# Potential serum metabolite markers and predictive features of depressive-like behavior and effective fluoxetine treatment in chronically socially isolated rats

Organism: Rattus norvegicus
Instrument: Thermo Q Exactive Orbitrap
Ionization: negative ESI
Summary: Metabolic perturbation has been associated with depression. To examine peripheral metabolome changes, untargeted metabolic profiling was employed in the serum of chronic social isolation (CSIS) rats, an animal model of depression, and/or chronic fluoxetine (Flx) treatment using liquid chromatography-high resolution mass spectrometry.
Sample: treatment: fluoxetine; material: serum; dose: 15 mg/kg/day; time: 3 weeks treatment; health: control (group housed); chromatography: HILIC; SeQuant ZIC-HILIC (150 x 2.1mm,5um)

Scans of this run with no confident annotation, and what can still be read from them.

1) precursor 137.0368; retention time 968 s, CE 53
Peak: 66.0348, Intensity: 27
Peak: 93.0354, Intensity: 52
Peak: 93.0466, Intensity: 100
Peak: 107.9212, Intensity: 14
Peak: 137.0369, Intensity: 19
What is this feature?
Best ion formula, uncertain: C6H5N2O2-.
Peak formulas, by exact mass: 66.0348 C4H4N-; 93.0466 C5H5N2-; 137.0369 precursor

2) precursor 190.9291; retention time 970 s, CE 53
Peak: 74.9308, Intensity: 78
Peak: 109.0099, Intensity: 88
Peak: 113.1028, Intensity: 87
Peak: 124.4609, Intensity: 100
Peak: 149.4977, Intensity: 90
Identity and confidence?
Reads as inorganic or metal-containing ion. This scan alone may not settle the call.

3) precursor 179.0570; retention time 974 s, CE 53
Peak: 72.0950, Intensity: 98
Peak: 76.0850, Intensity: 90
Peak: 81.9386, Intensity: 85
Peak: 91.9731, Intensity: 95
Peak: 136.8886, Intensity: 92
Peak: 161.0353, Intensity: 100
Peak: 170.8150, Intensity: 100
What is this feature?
Best ion formula, uncertain: C7H7N4O2-. This scan alone may not settle the call. Some main peaks are unassigned, so the spectrum may be mixed.

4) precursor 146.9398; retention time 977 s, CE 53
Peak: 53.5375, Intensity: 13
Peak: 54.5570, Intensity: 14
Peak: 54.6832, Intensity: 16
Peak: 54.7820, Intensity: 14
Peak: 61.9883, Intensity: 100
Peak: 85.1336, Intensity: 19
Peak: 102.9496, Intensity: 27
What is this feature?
Reads as inorganic or metal-containing ion. This scan alone may not settle the call.

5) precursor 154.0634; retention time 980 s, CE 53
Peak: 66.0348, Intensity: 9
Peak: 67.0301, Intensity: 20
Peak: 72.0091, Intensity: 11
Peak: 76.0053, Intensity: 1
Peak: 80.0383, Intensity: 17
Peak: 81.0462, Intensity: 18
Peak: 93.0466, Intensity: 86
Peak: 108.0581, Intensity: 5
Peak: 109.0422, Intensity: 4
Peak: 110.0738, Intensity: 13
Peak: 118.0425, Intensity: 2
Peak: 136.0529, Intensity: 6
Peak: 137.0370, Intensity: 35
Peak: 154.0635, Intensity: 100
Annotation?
Precursor loses NH3 to 137.0370, CO2 to 110.0738.

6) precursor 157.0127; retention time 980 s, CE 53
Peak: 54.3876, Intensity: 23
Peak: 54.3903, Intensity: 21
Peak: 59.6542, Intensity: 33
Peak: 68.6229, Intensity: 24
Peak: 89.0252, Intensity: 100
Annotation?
Best ion formula, uncertain: C5H2N4NaO-. This ion alone may not settle the call. Some main peaks are unassigned, so the spectrum may be mixed.

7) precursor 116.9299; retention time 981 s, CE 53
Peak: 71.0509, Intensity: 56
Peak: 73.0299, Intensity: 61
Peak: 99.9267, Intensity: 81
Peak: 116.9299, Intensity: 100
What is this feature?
Reads as inorganic or metal-containing ion. This scan alone may not settle the call. The spectrum may be mixed.

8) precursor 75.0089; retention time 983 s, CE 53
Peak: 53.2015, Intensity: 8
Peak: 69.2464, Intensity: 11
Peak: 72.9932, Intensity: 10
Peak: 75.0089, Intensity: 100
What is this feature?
Composition C2H3O3-; not identified further. This scan alone may not settle the call.

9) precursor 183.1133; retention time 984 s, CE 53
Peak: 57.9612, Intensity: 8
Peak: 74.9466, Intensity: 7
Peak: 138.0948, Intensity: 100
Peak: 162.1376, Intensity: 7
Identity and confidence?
Likely formula C9H16N2O2 ([M-H]-, ion C9H15N2O2-). Some main peaks are unassigned, so the spectrum may be mixed.

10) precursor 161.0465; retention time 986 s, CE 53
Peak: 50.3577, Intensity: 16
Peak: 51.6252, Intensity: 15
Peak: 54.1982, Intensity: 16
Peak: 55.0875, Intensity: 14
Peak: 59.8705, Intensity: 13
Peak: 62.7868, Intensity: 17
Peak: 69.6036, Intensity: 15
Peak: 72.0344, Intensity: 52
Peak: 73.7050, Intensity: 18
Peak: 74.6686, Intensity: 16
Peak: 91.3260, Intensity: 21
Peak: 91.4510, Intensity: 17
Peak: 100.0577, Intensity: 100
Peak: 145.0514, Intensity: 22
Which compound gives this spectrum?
Best ion formula, uncertain: C7H5N4O-. This ion alone may not settle the call. Some main peaks are unassigned, so the spectrum may be mixed.

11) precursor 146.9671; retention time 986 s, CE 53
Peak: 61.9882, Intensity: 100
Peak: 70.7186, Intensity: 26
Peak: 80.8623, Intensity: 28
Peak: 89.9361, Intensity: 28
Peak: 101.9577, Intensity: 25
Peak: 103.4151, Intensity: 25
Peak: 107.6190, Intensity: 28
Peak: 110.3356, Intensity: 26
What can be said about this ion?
Reads as inorganic or metal-containing ion. This scan alone may not settle the call. The spectrum may be mixed.

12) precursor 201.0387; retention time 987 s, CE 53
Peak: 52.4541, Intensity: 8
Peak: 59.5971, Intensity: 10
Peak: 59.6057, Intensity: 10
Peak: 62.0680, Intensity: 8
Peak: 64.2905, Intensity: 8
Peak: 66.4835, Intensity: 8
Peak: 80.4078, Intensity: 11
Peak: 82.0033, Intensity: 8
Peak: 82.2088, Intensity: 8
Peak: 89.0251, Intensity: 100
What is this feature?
Likely formula C7H8N4O2 ([M+Na-2H]-, ion C7H6N4NaO2-). This ion alone may not settle the call.

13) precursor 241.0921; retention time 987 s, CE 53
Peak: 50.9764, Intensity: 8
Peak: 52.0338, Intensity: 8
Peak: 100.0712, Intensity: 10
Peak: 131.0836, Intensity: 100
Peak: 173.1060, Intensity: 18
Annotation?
Best ion formula, uncertain: C8H17O8-. Some main peaks are unassigned, so the spectrum may be mixed.

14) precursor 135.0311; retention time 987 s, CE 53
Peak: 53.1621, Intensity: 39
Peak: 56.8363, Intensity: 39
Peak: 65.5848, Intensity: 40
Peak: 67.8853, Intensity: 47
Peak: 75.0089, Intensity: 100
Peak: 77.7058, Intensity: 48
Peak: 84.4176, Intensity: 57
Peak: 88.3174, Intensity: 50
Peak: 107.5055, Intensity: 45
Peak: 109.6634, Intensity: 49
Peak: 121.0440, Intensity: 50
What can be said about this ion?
Best ion formula, uncertain: C5H3N4O-. Some main peaks are unassigned, so the spectrum may be mixed.

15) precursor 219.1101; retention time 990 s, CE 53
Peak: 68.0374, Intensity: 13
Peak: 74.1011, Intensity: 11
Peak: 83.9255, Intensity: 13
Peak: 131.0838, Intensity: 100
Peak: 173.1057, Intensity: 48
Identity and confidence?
Best ion formula, uncertain: C7H15N4O4-. This scan alone may not settle the call.
Peak formulas, by exact mass: 131.0838 C5H11N2O2-; 173.1057 C6H13N4O2-
